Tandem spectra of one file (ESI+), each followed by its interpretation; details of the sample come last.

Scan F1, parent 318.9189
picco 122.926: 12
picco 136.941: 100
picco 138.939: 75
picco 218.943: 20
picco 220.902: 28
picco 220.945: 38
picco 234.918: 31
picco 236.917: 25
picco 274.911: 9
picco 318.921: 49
Likely inorganic or metal-containing ion. Estimated probability 0.80. tR 27 s.

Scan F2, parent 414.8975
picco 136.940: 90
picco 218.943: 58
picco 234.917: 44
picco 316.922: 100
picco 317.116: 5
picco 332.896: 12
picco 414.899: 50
Likely inorganic or metal-containing ion. Estimated probability 0.80. tR 28 s.

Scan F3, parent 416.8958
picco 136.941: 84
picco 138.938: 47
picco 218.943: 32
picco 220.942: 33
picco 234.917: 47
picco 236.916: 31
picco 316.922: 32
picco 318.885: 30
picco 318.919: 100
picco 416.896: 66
Likely inorganic or metal-containing ion. Estimated probability 0.80. tR 28 s.

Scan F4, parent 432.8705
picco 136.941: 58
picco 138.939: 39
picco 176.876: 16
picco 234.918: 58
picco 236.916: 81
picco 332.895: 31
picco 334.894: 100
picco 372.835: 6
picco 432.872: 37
Likely inorganic or metal-containing ion. Estimated probability 0.80. tR 28 s.

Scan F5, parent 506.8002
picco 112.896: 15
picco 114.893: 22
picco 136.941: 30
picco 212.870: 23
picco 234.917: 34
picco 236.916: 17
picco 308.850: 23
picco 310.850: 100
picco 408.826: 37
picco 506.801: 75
Likely inorganic or metal-containing ion. Estimated probability 0.80. tR 28 s.

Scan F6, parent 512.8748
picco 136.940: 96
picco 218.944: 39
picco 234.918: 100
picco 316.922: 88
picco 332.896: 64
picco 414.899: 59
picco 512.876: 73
Likely inorganic or metal-containing ion. Estimated probability 0.80. tR 28 s.

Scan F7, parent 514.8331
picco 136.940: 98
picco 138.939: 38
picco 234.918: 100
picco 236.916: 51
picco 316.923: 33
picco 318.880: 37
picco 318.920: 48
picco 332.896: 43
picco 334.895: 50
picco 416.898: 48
Likely inorganic or metal-containing ion. Estimated probability 0.80. tR 28 s.

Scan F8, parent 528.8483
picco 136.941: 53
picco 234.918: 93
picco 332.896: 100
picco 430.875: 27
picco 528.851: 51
Likely inorganic or metal-containing ion. Estimated probability 0.80. tR 29 s.

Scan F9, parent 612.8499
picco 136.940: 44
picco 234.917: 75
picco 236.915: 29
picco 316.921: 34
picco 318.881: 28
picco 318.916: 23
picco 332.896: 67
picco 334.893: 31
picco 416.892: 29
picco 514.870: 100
Likely inorganic or metal-containing ion. Estimated probability 0.80. tR 29 s.

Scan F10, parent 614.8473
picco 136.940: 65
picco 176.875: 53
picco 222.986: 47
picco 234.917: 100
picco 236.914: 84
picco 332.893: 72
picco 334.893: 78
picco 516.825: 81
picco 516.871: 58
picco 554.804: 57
Losses from the precursor: H3PO4 to 516.871. No confident formula. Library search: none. tR 29 s.

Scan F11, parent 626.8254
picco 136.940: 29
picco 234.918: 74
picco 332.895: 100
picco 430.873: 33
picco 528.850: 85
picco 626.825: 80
Likely inorganic or metal-containing ion. Estimated probability 0.80. tR 29 s.

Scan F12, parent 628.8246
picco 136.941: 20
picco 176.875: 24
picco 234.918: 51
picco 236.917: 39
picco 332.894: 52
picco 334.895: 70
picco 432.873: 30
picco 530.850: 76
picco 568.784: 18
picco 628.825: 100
Likely inorganic or metal-containing ion. Estimated probability 0.80. tR 29 s.

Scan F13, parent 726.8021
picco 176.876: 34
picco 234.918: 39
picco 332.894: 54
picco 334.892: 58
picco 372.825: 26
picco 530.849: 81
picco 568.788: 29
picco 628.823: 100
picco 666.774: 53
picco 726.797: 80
Reads as salt cluster ion (C7H13O22P2Na6K2+). Estimated probability 0.54. tR 30 s.

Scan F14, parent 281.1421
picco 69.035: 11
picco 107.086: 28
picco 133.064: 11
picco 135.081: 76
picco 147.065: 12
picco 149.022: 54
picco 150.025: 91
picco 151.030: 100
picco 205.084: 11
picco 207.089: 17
Low-mass fragments fit 135.081 C9H11O+, 107.086 C8H11+. No confident formula. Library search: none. tR 33 s.

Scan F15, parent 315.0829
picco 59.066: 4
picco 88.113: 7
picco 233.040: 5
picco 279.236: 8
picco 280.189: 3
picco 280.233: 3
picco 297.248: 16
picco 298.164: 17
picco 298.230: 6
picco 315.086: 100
Low-mass fragments fit 88.113 C5H14N+. No confident formula. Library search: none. tR 33 s.

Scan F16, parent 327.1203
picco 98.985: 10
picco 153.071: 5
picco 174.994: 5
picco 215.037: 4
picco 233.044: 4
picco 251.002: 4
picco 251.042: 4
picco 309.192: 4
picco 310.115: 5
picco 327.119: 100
Low-mass fragments fit 153.071 C12H9+. No confident formula. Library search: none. tR 33 s.

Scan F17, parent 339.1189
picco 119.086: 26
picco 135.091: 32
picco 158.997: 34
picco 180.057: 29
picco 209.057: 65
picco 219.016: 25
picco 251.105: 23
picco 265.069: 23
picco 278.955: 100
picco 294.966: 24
Low-mass fragments fit 135.091 C8H11N2+, 119.086 C9H11+. No confident formula. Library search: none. tR 33 s.

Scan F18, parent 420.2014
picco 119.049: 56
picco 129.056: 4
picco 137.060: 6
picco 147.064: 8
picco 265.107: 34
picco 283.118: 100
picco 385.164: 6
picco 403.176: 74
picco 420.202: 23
Losses from the precursor: NH3 to 403.176. Candidate ion formulas, none certain: C22H30NO7+, score 0.78. If right, neutral C22H26O7, [M+NH4]+. If C22H30NO7+: main product ions: 403.176 C22H27O7+, 385.164 C22H25O6+, 283.118 C14H19O6+, 265.107 C14H17O5+, 147.064 C6H11O4+, 137.060 C8H9O2+, 119.049 C8H7O+. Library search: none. tR 36 s.

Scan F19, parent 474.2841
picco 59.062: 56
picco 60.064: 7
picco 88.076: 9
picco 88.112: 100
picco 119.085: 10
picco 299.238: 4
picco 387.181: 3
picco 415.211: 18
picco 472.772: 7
Losses from the precursor: C3H9N to 415.211. Low-mass fragments fit 119.085 C9H11+, 88.112 C5H14N+, 88.076 C4H10NO+. No confident formula. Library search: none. tR 37 s.

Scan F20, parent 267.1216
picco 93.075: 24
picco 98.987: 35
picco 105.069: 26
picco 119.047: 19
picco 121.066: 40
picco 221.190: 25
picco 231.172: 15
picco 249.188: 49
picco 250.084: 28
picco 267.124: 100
Tentative composition C14H19O5+. This scan alone may not settle the call. tR 38 s.

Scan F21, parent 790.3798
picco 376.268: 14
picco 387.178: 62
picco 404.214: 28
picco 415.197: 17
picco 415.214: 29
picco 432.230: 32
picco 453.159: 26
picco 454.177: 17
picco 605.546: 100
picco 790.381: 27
Tentative composition C44H56NO12+. Another ion of the same compound would help confirm this. Estimated probability 0.66. tR 39 s.
Peak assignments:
  790.381 = C44H56NO12+ (precursor)
  454.177 = C29H26O5+•
  453.159 = C28H23NO5+•
  432.230 = C31H30NO+
  415.197 = C20H31O9+
  404.214 = C15H34NO11+
  387.178 = C22H27O6+
  376.268 = C19H38NO6+

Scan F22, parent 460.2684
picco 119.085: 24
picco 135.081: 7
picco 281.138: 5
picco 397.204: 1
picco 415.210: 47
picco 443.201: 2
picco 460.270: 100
Tentative composition C26H38NO6+. Estimated probability 0.59. tR 41 s.
Peak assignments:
  460.270 = C26H38NO6+ (precursor)
  415.210 = C24H31O6+ (loss of C2H7N)
  281.138 = C15H21O5+
  135.081 = C9H11O+
  119.085 = C9H11+

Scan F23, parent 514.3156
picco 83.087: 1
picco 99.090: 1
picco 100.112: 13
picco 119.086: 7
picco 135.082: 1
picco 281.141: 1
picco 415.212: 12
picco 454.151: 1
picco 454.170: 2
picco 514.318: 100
Low-mass fragments fit 119.086 C9H11+, 100.112 C6H14N+. Candidate ion formulas, none certain: C30H44NO6+, score 0.17. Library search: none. tR 41 s.

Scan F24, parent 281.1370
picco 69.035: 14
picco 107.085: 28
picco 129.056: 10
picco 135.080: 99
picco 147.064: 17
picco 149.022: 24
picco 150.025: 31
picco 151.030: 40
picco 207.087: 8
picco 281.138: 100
The ion is C15H21O5+. This scan alone may not settle the call. tR 43 s.

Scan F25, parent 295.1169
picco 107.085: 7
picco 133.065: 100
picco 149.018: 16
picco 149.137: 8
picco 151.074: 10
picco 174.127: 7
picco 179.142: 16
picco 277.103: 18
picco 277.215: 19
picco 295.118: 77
Tentative composition C15H19O6+. This scan alone may not settle the call. Estimated probability 0.69. tR 43 s.
Peak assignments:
  295.118 = C15H19O6+ (precursor)
  151.074 = C9H11O2+
  133.065 = C9H9O+
  107.085 = C8H11+

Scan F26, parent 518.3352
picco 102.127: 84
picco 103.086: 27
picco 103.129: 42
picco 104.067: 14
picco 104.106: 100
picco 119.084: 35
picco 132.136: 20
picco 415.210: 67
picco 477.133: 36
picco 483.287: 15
Low-mass fragments fit 104.106 C5H14NO+, 103.086 C4H11N2O+, 102.127 C6H16N+. Often a marker: 104.106 (choline); isomers are possible. No confident formula. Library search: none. tR 44 s.

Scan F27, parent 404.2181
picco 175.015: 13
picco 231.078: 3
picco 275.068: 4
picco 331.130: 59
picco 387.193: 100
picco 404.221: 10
Likely metal adduct ion. Estimated probability 0.57. tR 50 s.

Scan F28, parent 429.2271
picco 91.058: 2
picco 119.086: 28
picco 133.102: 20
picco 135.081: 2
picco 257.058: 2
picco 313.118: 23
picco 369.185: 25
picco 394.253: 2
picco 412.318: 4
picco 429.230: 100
Low-mass fragments fit 135.081 C9H11O+, 133.102 C10H13+, 119.086 C9H11+. No confident formula. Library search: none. tR 51 s.

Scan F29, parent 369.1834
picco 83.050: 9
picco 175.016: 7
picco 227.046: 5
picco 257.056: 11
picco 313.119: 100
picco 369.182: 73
Tentative composition C21H25N2O4+. Estimated probability 0.73. tR 53 s.
Peak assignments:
  369.182 = C21H25N2O4+ (precursor)
  313.119 = C17H17N2O4+ (loss of C4H8)
  257.056 = C13H9N2O4+
  227.046 = C12H7N2O3+
  83.050 = C5H7O+

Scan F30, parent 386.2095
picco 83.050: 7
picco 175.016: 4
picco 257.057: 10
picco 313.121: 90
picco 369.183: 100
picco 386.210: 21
Tentative composition C19H33NO5P+. Estimated probability 0.57. tR 53 s.
Peak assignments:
  386.210 = C19H33NO5P+ (precursor)
  369.183 = C19H30O5P+ (loss of NH3)
  313.121 = C15H22O5P+ (loss of C4H11N)
  257.057 = C11H14O5P+
  175.016 = C6H8O4P+
  83.050 = C5H7O+

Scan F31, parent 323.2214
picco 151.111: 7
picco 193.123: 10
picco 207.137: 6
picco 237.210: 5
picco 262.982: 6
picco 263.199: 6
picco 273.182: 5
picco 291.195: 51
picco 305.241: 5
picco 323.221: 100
Tentative composition C19H31O4+. Likely class: Fatty Acyls. Estimated probability 0.80. tR 58 s.
Peak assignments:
  323.221 = C19H31O4+ (precursor)
  291.195 = C18H27O3+ (loss of CH4O)
  263.199 = C17H27O2+ (loss of C2H4O2)
  207.137 = C13H19O2+
  193.123 = C12H17O2+
  151.111 = C10H15O+

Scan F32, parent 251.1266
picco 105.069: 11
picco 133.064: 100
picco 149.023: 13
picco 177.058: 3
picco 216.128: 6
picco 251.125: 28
Likely formula C14H18O4 ([M+H]+, ion C14H19O4+). Estimated probability 0.81. tR 60 s.
Peak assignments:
  251.125 = C14H19O4+ (precursor)
  149.023 = C8H5O3+
  133.064 = C9H9O+

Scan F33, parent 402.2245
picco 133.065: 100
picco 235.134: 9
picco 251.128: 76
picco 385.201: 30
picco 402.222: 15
Tentative composition C23H32NO5+. Estimated probability 0.67. tR 61 s.
Peak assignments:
  385.201 = C23H29O5+ (loss of NH3)
  251.128 = C14H19O4+
  235.134 = C14H19O3+
  133.065 = C9H9O+

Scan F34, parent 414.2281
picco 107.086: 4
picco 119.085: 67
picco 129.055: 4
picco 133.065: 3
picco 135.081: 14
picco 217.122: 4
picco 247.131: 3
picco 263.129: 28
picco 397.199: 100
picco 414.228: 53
Likely formula C24H28O5 ([M+NH4]+, ion C24H32NO5+). Estimated probability 0.88. tR 61 s.
Peak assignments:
  414.228 = C24H32NO5+ (precursor)
  397.199 = C24H29O5+ (loss of NH3)
  263.129 = C15H19O4+
  217.122 = C14H17O2+
  135.081 = C9H11O+
  119.085 = C9H11+

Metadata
Method: QTOF positive mode
Run type: pooled QC
Dataset: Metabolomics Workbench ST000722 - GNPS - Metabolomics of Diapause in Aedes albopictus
Keywords: Metabolomics Workbench, ST000722, MS analysis
Accession: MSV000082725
